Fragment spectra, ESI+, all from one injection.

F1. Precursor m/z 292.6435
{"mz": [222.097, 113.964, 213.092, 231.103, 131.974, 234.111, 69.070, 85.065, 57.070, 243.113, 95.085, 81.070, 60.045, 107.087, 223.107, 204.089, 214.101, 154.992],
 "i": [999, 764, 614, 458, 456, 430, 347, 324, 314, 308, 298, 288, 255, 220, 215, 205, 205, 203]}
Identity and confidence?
Fragments with one fitting formula: 81.070 C6H9+, 69.070 C5H9+, 60.045 C2H6NO+, 57.070 C4H9+. tR 4.4 min.

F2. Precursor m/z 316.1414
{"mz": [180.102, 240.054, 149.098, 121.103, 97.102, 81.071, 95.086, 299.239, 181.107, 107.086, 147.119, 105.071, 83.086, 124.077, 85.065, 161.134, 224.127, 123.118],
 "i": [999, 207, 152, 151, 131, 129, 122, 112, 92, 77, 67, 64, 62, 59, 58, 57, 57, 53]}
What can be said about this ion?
Fragments with one fitting formula: 123.118 C9H15+, 107.086 C8H11+, 105.071 C8H9+, 97.102 C7H13+, 95.086 C7H11+, 85.065 C5H9O+, 83.086 C6H11+, 81.071 C6H9+. tR 4.6 min.

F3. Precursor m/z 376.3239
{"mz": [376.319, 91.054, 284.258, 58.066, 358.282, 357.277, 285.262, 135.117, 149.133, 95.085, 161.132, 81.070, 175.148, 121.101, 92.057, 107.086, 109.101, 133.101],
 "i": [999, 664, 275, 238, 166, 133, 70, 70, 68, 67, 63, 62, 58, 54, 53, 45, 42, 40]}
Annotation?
Ion C24H42NO2+, likely [M]+ of C24H42NO2; structure open. (p = 0.80). tR 5.0 min.

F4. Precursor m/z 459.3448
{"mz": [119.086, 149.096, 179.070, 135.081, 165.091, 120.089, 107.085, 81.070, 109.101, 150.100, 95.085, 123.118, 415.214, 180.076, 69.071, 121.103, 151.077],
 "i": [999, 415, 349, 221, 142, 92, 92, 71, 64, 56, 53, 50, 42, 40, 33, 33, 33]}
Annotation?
Composition C29H47O4+; not identified further. This scan alone may not settle the call. (p = 0.96). tR 5.1 min.

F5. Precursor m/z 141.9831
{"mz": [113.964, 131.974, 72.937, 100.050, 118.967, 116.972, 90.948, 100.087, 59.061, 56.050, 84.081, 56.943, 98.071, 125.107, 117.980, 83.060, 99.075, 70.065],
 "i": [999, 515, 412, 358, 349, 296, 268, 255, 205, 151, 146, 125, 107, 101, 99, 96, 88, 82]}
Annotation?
Unassigned. tR 5.8 min.

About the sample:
Source: Mus musculus
Instrument: Q-Exactive
Preparation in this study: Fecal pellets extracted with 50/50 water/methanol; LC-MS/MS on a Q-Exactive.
Sample: extract: 50/50 water/methanol; genotype: LDLR knockout; medium: high-fat diet; treatment: room air control; setting: On counter; cage: 12; dose: 4 weeks; time: collection 8; material: feces; latitude and longitude as deposited: 32.84 N, 117.26 W
Study: Mouse Fecal Metabolites
